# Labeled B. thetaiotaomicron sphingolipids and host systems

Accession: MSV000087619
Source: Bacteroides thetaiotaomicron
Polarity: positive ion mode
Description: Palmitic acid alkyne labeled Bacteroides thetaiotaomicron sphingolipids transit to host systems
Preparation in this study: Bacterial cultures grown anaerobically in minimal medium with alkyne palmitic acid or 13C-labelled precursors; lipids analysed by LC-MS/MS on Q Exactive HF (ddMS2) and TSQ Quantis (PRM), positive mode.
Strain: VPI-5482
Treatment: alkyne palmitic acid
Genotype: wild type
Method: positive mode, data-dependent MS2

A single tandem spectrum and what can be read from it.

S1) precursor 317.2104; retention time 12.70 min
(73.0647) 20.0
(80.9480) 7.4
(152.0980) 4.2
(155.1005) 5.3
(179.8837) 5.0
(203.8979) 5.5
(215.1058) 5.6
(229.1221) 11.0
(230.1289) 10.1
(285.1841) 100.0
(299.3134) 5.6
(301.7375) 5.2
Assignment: Neutral losses: CH4O to 285.1841. Tentative formulas, best first: C20H29O3+ 0.63. Under C20H29O3+: fragments: 285.1841 C19H25O2+, 229.1221 C15H17O2+, 215.1058 C14H15O2+, 73.0647 C4H9O+. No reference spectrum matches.
